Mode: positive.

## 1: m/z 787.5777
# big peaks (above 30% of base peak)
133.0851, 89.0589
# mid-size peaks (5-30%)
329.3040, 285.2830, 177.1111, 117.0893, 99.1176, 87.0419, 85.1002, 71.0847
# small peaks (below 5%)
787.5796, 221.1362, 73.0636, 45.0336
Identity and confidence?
[M+H]+ of C40H82O14; a weak lead is CCCCCCCCCCCCCCOCCOCCOCCOCCOCCOCCOCCOCCOCCOCCOCCOCCOCCO or something close to it. Estimated probability 0.52. Observed at 668 s.
Peak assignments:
- m/z 45.0336 C2H5O+
- m/z 71.0847 C5H11+
- m/z 73.0636 C4H9O+
- m/z 85.1002 C6H13+
- m/z 89.0589 C4H9O2+
- m/z 133.0851 C6H13O3+
- m/z 177.1111 C8H17O4+
- m/z 221.1362 C10H21O5+
- m/z 329.3040 C20H41O3+
- m/z 787.5796 C40H83O14+ (precursor)
Possible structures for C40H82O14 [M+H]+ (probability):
- CCCCCCCCCCCCCCOCCOCCOCCOCCOCCOCCOCCOCCOCCOCCOCCOCCOCCO: 41%
- other: 59%

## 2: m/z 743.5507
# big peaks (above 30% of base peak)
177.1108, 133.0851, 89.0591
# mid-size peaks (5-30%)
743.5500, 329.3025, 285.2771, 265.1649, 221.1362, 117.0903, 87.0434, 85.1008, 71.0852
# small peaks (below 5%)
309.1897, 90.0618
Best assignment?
Ion formula probably C38H79O13+. Likely class: Organooxygen compounds. Estimated probability 0.81. Observed at 669 s.
Peak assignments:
- m/z 71.0852 C5H11+
- m/z 85.1008 C6H13+
- m/z 87.0434 C4H7O2+
- m/z 89.0591 C4H9O2+
- m/z 117.0903 C6H13O2+
- m/z 133.0851 C6H13O3+
- m/z 177.1108 C8H17O4+
- m/z 221.1362 C10H21O5+
- m/z 285.2771 C18H37O2+
- m/z 309.1897 C14H29O7+
- m/z 329.3025 C20H41O3+
- m/z 743.5500 C38H79O13+ (precursor)

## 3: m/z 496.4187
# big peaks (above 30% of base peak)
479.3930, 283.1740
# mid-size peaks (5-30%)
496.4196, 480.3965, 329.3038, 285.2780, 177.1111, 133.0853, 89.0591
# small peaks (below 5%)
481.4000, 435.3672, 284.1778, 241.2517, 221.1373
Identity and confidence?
[M+NH4]+ of C26H54O7; a weak lead is 3,6,9,12,15,18-Hexaoxadotriacontan-1-ol, CCCCCCCCCCCCCCOCCOCCOCCOCCOCCOCCO or something close to it. Likely class: Organooxygen compounds. Estimated probability 0.67. Observed at 675 s.
Peak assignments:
- m/z 283.1740 C12H27O7+
- m/z 479.3930 C26H55O7+
- m/z 496.4196 C26H58NO7+ (precursor)
Possible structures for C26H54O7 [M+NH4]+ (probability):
- 3,6,9,12,15,18-Hexaoxadotriacontan-1-ol, CCCCCCCCCCCCCCOCCOCCOCCOCCOCCOCCO: 67%
- other: 33%

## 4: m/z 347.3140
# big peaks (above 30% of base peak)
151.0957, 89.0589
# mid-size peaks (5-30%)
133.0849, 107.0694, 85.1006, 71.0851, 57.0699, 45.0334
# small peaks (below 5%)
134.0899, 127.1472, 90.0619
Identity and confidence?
[M+H]+ of C20H42O4; probably 2-[2-(2-tetradecoxyethoxy)ethoxy]ethanol, CCCCCCCCCCCCCCOCCOCCOCCO or a near isomer. Likely class: Organooxygen compounds. Estimated probability 0.73. Observed at 677 s.
Peak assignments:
- m/z 45.0334 C2H5O+
- m/z 57.0699 C4H9+
- m/z 71.0851 C5H11+
- m/z 85.1006 C6H13+
- m/z 107.0694 C4H11O3+
- m/z 151.0957 C6H15O4+
Possible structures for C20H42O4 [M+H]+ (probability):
- 2-[2-(2-tetradecoxyethoxy)ethoxy]ethanol, CCCCCCCCCCCCCCOCCOCCOCCO: 73%
- other: 27%

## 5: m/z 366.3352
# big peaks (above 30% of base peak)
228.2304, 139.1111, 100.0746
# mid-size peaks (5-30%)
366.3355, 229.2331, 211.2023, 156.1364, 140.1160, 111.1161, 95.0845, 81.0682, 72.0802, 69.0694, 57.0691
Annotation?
Ion formula probably C23H44NO2+. Estimated probability 0.90. Observed at 683 s.
Peak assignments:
- m/z 57.0691 C4H9+
- m/z 69.0694 C5H9+
- m/z 72.0802 C4H10N+
- m/z 95.0845 C7H11+
- m/z 100.0746 C5H10NO+
- m/z 111.1161 C8H15+
- m/z 139.1111 C9H15O+
- m/z 228.2304 C14H30NO+
- m/z 366.3355 C23H44NO2+ (precursor)

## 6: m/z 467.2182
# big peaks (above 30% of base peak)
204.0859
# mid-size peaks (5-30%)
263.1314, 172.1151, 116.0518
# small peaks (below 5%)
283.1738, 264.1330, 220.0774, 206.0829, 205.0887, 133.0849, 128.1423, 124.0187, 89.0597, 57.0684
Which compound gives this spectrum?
Ranked ion formulas (unconfirmed): C23H35N2O6S+ (80% of fragment height). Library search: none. Observed at 689 s.

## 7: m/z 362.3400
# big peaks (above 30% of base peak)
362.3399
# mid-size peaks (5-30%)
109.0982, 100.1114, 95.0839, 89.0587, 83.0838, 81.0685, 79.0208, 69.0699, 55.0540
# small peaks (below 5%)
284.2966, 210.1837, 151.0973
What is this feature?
Low-mass fragments fit 100.1114 C6H14N+, 89.0587 C4H9O2+, 69.0699 C5H9+, 55.0540 C4H7+. Possible markers: 89.0587 (polyethylene glycol unit). Formula: undetermined. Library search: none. Observed at 692 s.

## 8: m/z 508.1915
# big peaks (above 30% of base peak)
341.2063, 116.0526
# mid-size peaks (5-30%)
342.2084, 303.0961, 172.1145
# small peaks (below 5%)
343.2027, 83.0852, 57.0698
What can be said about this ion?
Ranked ion formulas (unconfirmed): C24H34N3O5S2+ (97% of fragment height). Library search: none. Observed at 701 s.

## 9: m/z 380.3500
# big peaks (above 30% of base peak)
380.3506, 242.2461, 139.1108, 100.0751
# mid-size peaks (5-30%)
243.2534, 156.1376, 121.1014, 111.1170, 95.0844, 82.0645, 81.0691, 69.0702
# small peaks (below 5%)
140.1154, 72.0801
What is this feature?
Ion formula probably C24H46NO2+. Estimated probability 0.81. Observed at 701 s.
Peak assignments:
- m/z 69.0702 C5H9+
- m/z 72.0801 C4H10N+
- m/z 81.0691 C6H9+
- m/z 82.0645 C5H8N+
- m/z 95.0844 C7H11+
- m/z 100.0751 C5H10NO+
- m/z 111.1170 C8H15+
- m/z 121.1014 C9H13+
- m/z 139.1108 C9H15O+
- m/z 156.1376 C9H18NO+
- m/z 242.2461 C15H32NO+
- m/z 380.3506 C24H46NO2+ (precursor)

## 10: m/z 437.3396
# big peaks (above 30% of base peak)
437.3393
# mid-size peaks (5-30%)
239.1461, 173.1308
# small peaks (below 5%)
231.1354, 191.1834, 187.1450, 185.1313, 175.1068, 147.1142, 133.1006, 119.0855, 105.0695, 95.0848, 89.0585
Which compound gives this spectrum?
Ion formula probably C30H45O2+. Observed at 714 s.

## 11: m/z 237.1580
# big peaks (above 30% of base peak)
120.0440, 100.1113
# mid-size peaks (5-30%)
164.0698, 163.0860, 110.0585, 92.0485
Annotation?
Likely Procaine, CCN(CC)CCOC(=O)c1ccc(N)cc1 (C13H20N2O2, [M+H]+). Likely class: Benzene and substituted derivatives. Estimated probability 0.89. Observed at 718 s.
Peak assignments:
- m/z 92.0485 C6H6N+
- m/z 100.1113 C6H14N+
- m/z 110.0585 C6H8NO+
- m/z 120.0440 C7H6NO+
- m/z 163.0860 C9H11N2O+
- m/z 164.0698 C9H10NO2+
Possible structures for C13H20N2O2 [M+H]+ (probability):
- Procaine, CCN(CC)CCOC(=O)c1ccc(N)cc1: 89%
- Metabutethamine, CC(C)CNCCOC(=O)c1cccc(N)c1: 4%
- other: 7%

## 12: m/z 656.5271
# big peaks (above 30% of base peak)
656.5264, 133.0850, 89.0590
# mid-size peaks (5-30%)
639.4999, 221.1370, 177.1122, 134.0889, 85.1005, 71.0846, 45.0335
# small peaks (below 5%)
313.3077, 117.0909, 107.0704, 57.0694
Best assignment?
[M+NH4]+ of C34H70O10; a weak lead is CCCCCCCCCCCCCCCCOCCOCCOCCOCCOCCOCCOCCOCCOCCO or something close to it. Likely class: Organooxygen compounds. Estimated probability 0.65. Observed at 718 s.
Peak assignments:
- m/z 45.0335 C2H5O+
- m/z 57.0694 C4H9+
- m/z 71.0846 C5H11+
- m/z 85.1005 C6H13+
- m/z 313.3077 C20H41O2+
- m/z 639.4999 C34H71O10+
- m/z 656.5264 C34H74NO10+ (precursor)
Possible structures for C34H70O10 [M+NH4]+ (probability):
- CCCCCCCCCCCCCCCCOCCOCCOCCOCCOCCOCCOCCOCCOCCO: 65%
- other: 35%

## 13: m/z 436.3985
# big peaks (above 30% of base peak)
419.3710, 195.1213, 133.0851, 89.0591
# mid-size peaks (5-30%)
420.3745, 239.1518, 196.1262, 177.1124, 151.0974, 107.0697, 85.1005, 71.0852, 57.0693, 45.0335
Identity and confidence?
[M+NH4]+ of C24H50O5; probably 2-[2-[2-(2-hexadecoxyethoxy)ethoxy]ethoxy]ethanol, CCCCCCCCCCCCCCCCOCCOCCOCCOCCO or a near isomer. Likely class: Organooxygen compounds. Estimated probability 0.71. Observed at 723 s.
Peak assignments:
- m/z 45.0335 C2H5O+
- m/z 57.0693 C4H9+
- m/z 71.0852 C5H11+
- m/z 85.1005 C6H13+
- m/z 107.0697 C4H11O3+
- m/z 195.1213 C8H19O5+
- m/z 419.3710 C24H51O5+
Possible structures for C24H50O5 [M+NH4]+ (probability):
- 2-[2-[2-(2-hexadecoxyethoxy)ethoxy]ethoxy]ethanol, CCCCCCCCCCCCCCCCOCCOCCOCCOCCO: 71%
- other: 29%

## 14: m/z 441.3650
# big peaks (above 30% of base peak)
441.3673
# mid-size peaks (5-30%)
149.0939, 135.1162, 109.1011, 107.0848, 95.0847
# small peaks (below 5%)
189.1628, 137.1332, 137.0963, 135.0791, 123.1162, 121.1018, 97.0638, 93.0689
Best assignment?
Low-mass fragments fit 135.1162 C10H15+, 123.1162 C9H15+, 109.1011 C8H13+, 107.0848 C8H11+, 95.0847 C7H11+, 93.0689 C7H9+. Formula: undetermined. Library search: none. Observed at 726 s.

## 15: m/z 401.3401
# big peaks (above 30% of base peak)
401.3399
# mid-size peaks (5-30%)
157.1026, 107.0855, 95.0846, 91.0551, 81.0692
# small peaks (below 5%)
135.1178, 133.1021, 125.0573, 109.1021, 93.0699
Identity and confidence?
C27H45O2+; most likely C27H44O2 as [M+H]+. No structure assigned. Likely class: Steroids and steroid derivatives. Estimated probability 0.90. Observed at 735 s.
Peak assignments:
- m/z 81.0692 C6H9+
- m/z 93.0699 C7H9+
- m/z 95.0846 C7H11+
- m/z 107.0855 C8H11+
- m/z 401.3399 C27H45O2+ (precursor)
Possible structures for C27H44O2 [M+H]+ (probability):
- alfacalcidol, C=C1C(=CC=C2CCCC3(C)C2CCC3C(C)CCCC(C)C)CC(O)CC1O: 44%
- 3beta-hydroxy-5-cholesten-26-al, CC(C=O)CCCC(C)C1CCC2C3CC=C4CC(O)CCC4(C)C3CCC12C: 9%
- 7-Oxocholesterol, CC(C)CCCC(C)C1CCC2C3C(=O)C=C4CC(O)CCC4(C)C3CCC12C: 8%
- CC(CCCC1(C)CO1)C1CCC2C3CC=C4CC(O)CCC4(C)C3CCC12C: 7%
- Calcidiol, C=C1CCC(O)CC1=CC=C1CCCC2(C)C1CCC2C(C)CCCC(C)(C)O: 4%
- other: 28%

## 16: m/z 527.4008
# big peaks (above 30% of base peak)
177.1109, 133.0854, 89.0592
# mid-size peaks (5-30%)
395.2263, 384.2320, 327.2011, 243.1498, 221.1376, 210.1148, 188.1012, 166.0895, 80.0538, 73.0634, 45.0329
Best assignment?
Low-mass fragments fit 133.0854 C6H13O3+, 89.0592 C4H9O2+, 45.0329 C2H5O+. Possible markers: 133.0854 (polyethylene glycol unit), 89.0592 (polyethylene glycol unit). Formula: undetermined. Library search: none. Observed at 766 s.

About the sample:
Source: Streptomyces sp. BRA-346
MS platform: ESI-qQTOF Impact II
Medium: A1 medium
Extract: ethyl acetate crude extract
Dose: 100 ug/ml
Treatment: ampicillin
Project: Streptomyces sp. BRA-346 ChemicalElicitation
Keywords: Marine Bacteria, Chemical Elicitation, Epoxyketone peptides, Proteasome inhibitors, Metabolomics, NP3_MS_Workflow
MassIVE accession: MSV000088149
